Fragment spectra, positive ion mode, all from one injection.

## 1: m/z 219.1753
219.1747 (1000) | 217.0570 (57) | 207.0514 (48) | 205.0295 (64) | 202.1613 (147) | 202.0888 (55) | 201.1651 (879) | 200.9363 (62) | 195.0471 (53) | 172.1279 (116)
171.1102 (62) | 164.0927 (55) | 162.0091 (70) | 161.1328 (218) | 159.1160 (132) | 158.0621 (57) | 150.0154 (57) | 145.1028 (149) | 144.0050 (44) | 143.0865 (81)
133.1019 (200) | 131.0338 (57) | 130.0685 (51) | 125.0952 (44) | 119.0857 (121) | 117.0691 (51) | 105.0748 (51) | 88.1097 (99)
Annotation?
Tentative composition C15H23O+. Eluted at 1.9 min.
Fragment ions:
- m/z 117.0691 C9H9+
- m/z 119.0857 C9H11+
- m/z 125.0952 C8H13O+ (C7H10 lost)
- m/z 133.1019 C10H13+ (C5H10O lost)
- m/z 145.1028 C11H13+ (C4H10O lost)
- m/z 159.1160 C12H15+ (C3H8O lost)
- m/z 161.1328 C12H17+ (C3H6O lost)
- m/z 201.1651 C15H21+ (H2O lost)
- m/z 219.1747 precursor

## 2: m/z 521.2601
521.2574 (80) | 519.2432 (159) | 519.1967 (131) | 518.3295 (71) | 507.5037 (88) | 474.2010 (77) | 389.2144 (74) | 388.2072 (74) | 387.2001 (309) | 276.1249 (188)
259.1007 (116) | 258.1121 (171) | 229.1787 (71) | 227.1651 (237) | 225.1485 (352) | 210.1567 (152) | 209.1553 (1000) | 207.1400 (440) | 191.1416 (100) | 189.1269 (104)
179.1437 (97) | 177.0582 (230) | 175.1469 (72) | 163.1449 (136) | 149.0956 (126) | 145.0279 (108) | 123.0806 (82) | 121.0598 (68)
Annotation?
Tentative composition C24H41O12+. Eluted at 2.1 min.
Fragment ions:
- m/z 123.0806 C8H11O+
- m/z 145.0279 C9H5O2+
- m/z 149.0956 C10H13O+
- m/z 179.1437 C12H19O+
- m/z 189.1269 C13H17O+
- m/z 207.1400 C13H19O2+
- m/z 209.1553 C13H21O2+
- m/z 225.1485 C13H21O3+
- m/z 227.1651 C13H23O3+
- m/z 229.1787 C13H25O3+
- m/z 259.1007 C8H19O9+
- m/z 387.2001 C19H31O8+
- m/z 521.2574 precursor
Ranked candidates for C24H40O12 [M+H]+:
- CC1=CC(=O)CC(C)(C)C1(O)CCC(C)OC1OC(COC2OC(CO)C(O)C2O)C(O)C(O)C1O (0.19)
- CC(C=CC1(O)C(C)CC(=O)CC1(C)C)OC1OC(COC2OCC(O)C(O)C2O)C(O)C(O)C1O (0.16)
- 7,8-Dihydrovomifoliol 9-[apiosyl-(1->6)-glucoside], CC1=CC(=O)CC(C)(C)C1(O)CCC(C)OC1OC(COC2OCC(O)(CO)C2O)C(O)C(O)C1O (0.06)
- CC(C=CC12OC1(C)CC(O)CC2(C)C)OC1OC(COC2OCC(O)(CO)C2O)C(O)C(O)C1O (0.03)
- something else (0.56)

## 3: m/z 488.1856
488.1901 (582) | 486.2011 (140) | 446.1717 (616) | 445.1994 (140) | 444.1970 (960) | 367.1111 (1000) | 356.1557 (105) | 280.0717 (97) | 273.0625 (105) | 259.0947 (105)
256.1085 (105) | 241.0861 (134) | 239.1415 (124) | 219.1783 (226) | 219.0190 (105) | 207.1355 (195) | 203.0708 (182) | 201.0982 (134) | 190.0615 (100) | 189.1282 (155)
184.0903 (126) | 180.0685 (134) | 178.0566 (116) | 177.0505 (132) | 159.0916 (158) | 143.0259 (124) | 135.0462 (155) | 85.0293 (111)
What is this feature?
Precursor loses CO2 to 444.1970. Small ions: 85.0293 C4H5O2+. Formula candidates: C24H30N3O6S+ (84% of fragment height). Eluted at 2.2 min.

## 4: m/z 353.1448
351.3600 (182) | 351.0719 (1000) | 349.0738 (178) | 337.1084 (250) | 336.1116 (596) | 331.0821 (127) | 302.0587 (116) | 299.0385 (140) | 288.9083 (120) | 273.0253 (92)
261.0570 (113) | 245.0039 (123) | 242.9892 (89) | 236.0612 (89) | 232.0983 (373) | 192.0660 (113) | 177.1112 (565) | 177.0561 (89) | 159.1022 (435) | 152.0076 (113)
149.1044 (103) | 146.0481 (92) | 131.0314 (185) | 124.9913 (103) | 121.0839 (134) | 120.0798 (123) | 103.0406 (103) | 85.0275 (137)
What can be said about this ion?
Precursor loses C6H8O6 to 177.1112. Eluted at 1.9 min.

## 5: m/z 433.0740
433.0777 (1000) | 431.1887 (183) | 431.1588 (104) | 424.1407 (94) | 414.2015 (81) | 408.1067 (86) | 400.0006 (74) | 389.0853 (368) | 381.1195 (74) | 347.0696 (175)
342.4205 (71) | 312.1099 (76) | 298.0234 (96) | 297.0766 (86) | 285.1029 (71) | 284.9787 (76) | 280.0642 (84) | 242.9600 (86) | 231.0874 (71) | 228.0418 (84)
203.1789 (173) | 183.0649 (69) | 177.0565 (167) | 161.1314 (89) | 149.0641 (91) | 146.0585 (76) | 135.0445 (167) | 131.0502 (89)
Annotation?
Tentative composition C18H18NaO11+. This ion alone may not settle the call. Eluted at 2.0 min.

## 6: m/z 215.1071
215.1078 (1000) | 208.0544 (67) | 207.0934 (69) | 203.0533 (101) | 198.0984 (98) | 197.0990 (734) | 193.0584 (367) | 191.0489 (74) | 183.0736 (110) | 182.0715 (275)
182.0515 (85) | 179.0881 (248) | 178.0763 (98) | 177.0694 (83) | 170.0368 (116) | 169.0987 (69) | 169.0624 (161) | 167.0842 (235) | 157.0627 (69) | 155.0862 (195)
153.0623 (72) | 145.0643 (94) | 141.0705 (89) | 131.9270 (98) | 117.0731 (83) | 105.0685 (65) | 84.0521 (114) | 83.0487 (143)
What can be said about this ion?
Tentative composition C14H15O2+. Eluted at 2.7 min.

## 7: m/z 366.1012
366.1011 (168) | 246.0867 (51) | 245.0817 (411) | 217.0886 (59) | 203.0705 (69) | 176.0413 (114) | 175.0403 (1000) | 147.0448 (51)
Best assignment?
Tentative composition C17H20NO6S+. Eluted at 1.9 min.
Fragment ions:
- m/z 147.0448 C9H7O2+
- m/z 175.0403 C10H7O3+
- m/z 203.0705 C12H11O3+
- m/z 245.0817 C14H13O4+
- m/z 366.1011 precursor

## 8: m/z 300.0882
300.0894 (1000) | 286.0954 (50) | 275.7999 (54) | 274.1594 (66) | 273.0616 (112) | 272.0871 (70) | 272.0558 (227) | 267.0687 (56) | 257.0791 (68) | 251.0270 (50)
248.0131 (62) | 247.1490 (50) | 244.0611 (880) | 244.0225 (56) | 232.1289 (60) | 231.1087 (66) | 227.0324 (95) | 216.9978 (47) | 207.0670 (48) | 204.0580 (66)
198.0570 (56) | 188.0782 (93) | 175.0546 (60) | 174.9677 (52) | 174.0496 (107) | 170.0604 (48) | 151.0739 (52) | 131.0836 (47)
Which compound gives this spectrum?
Ion C16H14NO5+, likely [M+H]+ of C16H13NO5; structure open. This scan alone may not settle the call. Eluted at 2.8 min.
Fragment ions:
- m/z 170.0604 C11H8NO+
- m/z 198.0570 C12H8NO2+
- m/z 207.0670 C11H11O4+ (C5H3NO lost)
- m/z 244.0611 C13H10NO4+ (C3H4O lost)
- m/z 272.0558 C14H10NO5+ (C2H4 lost)
- m/z 300.0894 precursor

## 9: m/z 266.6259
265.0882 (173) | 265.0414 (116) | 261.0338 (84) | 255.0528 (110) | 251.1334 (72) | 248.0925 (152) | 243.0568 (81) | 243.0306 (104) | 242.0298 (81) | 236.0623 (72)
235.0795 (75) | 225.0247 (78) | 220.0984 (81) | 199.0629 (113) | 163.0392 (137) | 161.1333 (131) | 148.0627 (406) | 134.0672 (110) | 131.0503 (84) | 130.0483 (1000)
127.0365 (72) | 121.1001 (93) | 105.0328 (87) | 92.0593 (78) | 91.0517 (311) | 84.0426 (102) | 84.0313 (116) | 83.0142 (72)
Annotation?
No annotation. Eluted at 1.9 min.

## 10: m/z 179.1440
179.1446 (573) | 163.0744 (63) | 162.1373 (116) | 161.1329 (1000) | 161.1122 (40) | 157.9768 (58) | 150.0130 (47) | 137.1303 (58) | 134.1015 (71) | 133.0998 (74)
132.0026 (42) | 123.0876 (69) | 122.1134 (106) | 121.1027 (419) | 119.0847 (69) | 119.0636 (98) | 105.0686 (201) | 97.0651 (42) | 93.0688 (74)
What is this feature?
Ion C12H19O+, likely [M+H]+ of C12H18O; structure open. Eluted at 1.9 min.
Fragment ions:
- m/z 93.0688 C7H9+ (C5H10O lost)
- m/z 97.0651 C6H9O+ (C6H10 lost)
- m/z 119.0847 C9H11+ (C3H8O lost)
- m/z 121.1027 C9H13+ (C3H6O lost)
- m/z 161.1329 C12H17+ (H2O lost)
- m/z 179.1446 precursor
Ranked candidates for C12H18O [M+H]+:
- 1-(3,5,5-trimethylcyclohex-2-en-1-ylidene)propan-2-one, CC(=O)C=C1C=C(C)CC(C)(C)C1 (0.13)
- Bicyclo[4.3.0]nonan-2-one, 8-isopropylidene-, CC(C)=C1CC2CCCC(=O)C2C1 (0.04)
- 1-(4,7,7-trimethyl-3-bicyclo[4.1.0]hept-4-enyl)ethanone, CC(=O)C1CC2C(C=C1C)C2(C)C (0.04)
- something else (0.79)

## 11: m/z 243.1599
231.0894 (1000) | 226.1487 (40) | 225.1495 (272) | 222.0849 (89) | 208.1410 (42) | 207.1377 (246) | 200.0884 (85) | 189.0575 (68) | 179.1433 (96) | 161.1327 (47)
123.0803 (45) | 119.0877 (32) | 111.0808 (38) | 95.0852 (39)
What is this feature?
Ion C13H23O4+, likely [M+H]+ of C13H22O4; structure open. Some main peaks are unassigned, so the spectrum may be mixed. Eluted at 2.2 min.

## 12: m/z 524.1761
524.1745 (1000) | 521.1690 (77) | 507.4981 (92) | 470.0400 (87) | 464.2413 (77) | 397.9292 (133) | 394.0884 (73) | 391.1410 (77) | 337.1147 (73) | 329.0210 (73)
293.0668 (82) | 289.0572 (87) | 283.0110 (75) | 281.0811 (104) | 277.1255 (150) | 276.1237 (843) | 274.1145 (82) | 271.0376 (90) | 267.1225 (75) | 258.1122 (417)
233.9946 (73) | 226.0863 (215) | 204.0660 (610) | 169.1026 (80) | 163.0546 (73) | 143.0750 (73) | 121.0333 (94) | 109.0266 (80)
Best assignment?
Small ions: 169.1026 C13H13+. Formula candidates: C24H30NO12+ (72% of fragment height). Eluted at 2.4 min.

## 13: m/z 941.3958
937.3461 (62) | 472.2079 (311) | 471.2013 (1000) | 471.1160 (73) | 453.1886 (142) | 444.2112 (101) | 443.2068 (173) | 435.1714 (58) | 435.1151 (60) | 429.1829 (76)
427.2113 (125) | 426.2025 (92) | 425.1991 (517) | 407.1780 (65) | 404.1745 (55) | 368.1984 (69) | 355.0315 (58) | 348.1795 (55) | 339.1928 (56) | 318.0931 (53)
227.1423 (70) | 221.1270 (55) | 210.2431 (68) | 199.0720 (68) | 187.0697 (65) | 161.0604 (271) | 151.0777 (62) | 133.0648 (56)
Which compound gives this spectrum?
Likely Limonin, CC1(C)OC2CC(=O)OCC23C1CC(=O)C1(C)C3CCC2(C)C(c3ccoc3)OC(=O)C3OC321 or a close isomer (C26H30O8, [2M+H]+). This ion alone may not settle the call. Eluted at 2.6 min.
Fragment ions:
- m/z 133.0648 C9H9O+
- m/z 161.0604 C10H9O2+
- m/z 227.1423 C16H19O+
- m/z 355.0315 C14H11O11+
- m/z 427.2113 C25H31O6+
- m/z 429.1829 C31H25O2+
- m/z 435.1714 C15H31O14+
- m/z 443.2068 C25H31O7+
- m/z 471.2013 C26H31O8+

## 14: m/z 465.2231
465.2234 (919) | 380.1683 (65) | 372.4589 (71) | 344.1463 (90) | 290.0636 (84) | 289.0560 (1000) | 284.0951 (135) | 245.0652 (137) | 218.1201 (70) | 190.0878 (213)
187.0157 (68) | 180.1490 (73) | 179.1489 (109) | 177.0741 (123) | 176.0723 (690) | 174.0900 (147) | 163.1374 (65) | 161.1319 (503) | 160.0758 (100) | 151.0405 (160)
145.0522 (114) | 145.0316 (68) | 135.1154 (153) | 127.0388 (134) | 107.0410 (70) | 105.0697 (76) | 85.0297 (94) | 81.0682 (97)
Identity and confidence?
Small ions: 85.0297 C4H5O2+. Eluted at 1.8 min.

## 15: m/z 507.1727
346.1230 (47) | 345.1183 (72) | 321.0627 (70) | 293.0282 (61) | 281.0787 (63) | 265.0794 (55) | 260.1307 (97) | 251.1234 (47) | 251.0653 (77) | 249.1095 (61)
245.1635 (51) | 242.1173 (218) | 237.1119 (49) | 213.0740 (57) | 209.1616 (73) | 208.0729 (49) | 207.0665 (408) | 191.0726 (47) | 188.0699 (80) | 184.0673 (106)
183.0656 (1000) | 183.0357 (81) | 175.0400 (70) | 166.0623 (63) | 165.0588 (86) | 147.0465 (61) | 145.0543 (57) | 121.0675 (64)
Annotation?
Tentative composition C21H31O14+. This scan alone may not settle the call. Eluted at 2.1 min.
Fragment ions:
- m/z 175.0400 C10H7O3+
- m/z 183.0656 C9H11O4+
- m/z 207.0665 C11H11O4+
- m/z 237.1119 C13H17O4+
- m/z 345.1183 C15H21O9+

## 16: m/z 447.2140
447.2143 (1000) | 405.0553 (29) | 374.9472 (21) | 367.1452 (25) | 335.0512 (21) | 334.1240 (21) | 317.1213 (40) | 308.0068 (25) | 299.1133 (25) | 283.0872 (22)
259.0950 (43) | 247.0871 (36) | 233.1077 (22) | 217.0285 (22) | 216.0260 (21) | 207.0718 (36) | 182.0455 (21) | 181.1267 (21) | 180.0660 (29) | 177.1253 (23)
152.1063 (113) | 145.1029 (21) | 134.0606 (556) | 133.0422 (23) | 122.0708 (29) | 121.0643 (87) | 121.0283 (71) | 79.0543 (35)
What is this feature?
Ion C23H31N2O7+, likely [M+H]+ of C23H30N2O7; structure open. This scan alone may not settle the call. Eluted at 2.6 min.
Fragment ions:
- m/z 79.0543 C6H7+
- m/z 121.0283 C7H5O2+
- m/z 121.0643 C8H9O+
- m/z 134.0606 C8H8NO+
- m/z 152.1063 C9H14NO+
- m/z 177.1253 C7H17N2O3+
- m/z 180.0660 C9H10NO3+
- m/z 299.1133 C14H19O7+
- m/z 447.2143 precursor
Ranked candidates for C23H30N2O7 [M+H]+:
- CNCCc1ccc(OC2OC(COC(=O)c3ccccc3NC)C(O)C(O)C2O)cc1 (in silico) (0.16)
- something else (0.84)

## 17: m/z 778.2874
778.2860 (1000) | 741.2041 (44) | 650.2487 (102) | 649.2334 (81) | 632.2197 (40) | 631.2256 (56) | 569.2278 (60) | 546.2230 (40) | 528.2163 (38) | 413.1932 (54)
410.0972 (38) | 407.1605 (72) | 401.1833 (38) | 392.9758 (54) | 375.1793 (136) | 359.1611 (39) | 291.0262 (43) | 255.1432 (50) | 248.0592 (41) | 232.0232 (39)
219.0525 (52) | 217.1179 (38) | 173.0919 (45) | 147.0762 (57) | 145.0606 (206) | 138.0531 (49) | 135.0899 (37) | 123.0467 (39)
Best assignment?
Small ions: 147.0762 C5H11N2O3+. Eluted at 2.6 min.

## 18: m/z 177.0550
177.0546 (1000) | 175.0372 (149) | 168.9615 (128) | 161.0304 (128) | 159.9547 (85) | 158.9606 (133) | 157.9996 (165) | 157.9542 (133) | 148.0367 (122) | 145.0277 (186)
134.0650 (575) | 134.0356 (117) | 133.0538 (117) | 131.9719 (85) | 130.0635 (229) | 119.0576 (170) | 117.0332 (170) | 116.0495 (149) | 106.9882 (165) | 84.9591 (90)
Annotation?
Composition C10H9O3+; not identified further. This scan alone may not settle the call. Eluted at 1.8 min.

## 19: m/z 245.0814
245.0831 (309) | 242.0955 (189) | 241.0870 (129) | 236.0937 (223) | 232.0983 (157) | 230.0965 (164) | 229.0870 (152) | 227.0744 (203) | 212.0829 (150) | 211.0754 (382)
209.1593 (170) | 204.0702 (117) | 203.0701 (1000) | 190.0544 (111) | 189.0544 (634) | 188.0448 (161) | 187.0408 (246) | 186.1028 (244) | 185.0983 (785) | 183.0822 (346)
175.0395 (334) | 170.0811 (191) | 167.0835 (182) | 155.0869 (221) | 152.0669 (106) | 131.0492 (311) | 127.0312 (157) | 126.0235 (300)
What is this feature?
Composition C14H13O4+; not identified further. Eluted at 2.1 min.

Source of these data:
Organism or sample type: Citrus sinensis
Acquired on: maXis 4G
Preparation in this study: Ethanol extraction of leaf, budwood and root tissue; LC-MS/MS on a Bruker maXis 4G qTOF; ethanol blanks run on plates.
Run details: disease rating: 3.5; health: Sick; extract: ethanol; genotype: rootstock Sour Orange; setting: orchard grove; strain: Parson Brown scion; material: Roots
Title: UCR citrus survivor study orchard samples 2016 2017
Keywords: citrus, HLB, greening, leaf, orange, orchard
